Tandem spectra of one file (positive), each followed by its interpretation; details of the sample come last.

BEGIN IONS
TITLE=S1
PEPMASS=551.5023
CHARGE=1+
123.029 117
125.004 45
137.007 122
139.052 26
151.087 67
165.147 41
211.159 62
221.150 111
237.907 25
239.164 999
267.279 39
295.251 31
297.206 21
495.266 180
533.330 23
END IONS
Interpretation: Ion formula C35H67O4+; adduct and structure open. Likely class: Glycerolipids. A better scan would help confirm this. Estimated probability 0.98. Elutes at 1387 s.
Peak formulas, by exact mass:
  239.164 C14H23O3+

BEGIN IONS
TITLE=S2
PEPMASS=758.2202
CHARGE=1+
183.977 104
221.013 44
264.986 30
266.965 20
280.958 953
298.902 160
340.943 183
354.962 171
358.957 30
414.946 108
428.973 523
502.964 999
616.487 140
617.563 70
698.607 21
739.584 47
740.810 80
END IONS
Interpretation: Reads as siloxane background ion. A better scan would help confirm this. Estimated probability 0.93. Elutes at 1363 s.

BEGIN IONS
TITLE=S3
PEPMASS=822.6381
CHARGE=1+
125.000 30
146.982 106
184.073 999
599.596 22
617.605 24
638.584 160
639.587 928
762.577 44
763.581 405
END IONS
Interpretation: A weak lead: PC O-40:5, C48H88NO7P, [M+H]+. Estimated probability 0.56. Elutes at 1366 s.
Peak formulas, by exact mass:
  762.577 C45H81NO6P+
  639.587 C47H75+
  184.073 C5H15NO4P+

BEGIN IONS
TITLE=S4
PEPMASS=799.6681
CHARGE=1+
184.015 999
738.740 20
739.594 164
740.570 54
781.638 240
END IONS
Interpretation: Probably SM 41:2;O2, C46H91N2O6P, as [M+H]+. A better scan would help confirm this. Estimated probability 0.83. Elutes at 1383 s.
Peak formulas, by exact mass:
  184.015 C7H7NO3P+

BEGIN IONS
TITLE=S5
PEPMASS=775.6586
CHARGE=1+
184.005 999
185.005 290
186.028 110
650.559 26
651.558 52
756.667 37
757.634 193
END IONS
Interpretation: Tentative composition C44H90N2O6P+. The selected precursor is its M+2 isotope peak. Elutes at 1361 s.

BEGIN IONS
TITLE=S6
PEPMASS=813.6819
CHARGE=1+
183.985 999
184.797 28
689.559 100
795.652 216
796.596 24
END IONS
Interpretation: Ion formula C47H94N2O6P+; adduct and structure open. A better scan would help confirm this. Much of the strong signal is not assigned to this ion. Elutes at 1376 s.

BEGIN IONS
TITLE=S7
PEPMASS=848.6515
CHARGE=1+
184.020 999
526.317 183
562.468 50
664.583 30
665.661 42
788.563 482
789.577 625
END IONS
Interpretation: Tentative composition C50H91NO7P+. A better scan would help confirm this. Much of the strong signal is not assigned to this ion. Elutes at 1362 s.

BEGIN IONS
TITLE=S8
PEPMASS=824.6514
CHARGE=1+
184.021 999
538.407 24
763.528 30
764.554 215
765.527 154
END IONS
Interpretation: Tentative composition C48H91NO7P+. Much of the strong signal is not assigned to this ion. Elutes at 1373 s.

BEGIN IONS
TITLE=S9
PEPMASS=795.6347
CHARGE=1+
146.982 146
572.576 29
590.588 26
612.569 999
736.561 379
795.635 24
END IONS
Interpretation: Likely formula C44H89N2O6P ([M+Na]+, ion C44H89N2NaO6P+). Likely class: Sphingolipids. Estimated probability 0.76. Elutes at 1361 s.
Peak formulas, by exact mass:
  795.635 C44H89N2NaO6P+ (precursor)
  736.561 C41H80NNaO6P+
  146.982 C2H5NaO4P+

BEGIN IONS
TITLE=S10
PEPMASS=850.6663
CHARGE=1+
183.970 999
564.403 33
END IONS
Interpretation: Tentative composition C50H93NO7P+. A better scan would help confirm this. Much of the strong signal is not assigned to this ion. Elutes at 1370 s.

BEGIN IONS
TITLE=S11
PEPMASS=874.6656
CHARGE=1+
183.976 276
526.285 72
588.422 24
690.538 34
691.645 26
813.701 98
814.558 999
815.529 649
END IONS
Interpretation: Tentative composition C52H93NO7P+. A better scan would help confirm this. Much of the strong signal is not assigned to this ion. Elutes at 1371 s.

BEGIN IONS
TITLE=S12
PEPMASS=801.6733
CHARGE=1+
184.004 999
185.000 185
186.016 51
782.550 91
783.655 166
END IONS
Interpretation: Tentative composition C46H92N2O6P+. The selected precursor is its M+2 isotope peak. Elutes at 1376 s.

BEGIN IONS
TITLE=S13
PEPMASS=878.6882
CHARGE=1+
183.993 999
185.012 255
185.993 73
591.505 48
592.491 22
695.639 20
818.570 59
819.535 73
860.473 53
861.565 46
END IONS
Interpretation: Tentative composition C52H95NO7P+. The selected precursor is its M+2 isotope peak. Estimated probability 0.62. Elutes at 1382 s.

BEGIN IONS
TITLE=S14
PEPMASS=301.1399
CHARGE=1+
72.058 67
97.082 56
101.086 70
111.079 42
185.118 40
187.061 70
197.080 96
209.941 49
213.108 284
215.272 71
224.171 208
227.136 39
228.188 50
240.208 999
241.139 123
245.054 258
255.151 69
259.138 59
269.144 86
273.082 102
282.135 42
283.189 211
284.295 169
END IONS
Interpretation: Ion formula C16H22NaO4+; adduct and structure open. Another ion of the same compound would help confirm this. Elutes at 1382 s.

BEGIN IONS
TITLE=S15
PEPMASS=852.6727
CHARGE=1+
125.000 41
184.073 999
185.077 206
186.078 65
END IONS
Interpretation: Probably PC O-42:5, C50H92NO7P, as [M+H]+. The selected precursor is its M+2 isotope peak. Estimated probability 0.76. Elutes at 1373 s.

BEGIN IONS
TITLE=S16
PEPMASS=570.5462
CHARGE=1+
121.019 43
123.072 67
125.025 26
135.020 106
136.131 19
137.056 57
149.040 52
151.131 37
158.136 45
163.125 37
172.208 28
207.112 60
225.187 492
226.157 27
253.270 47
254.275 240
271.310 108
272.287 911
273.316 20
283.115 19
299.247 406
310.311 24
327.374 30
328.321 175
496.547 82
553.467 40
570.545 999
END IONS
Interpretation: Tentative composition C35H72NO4+. A better scan would help confirm this. Much of the strong signal is not assigned to this ion. Elutes at 1356 s.

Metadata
MS platform: LTQ Velos ETD
Run type: pooled QC
Method: LC-MS/MS lipidomics positive mode
Project: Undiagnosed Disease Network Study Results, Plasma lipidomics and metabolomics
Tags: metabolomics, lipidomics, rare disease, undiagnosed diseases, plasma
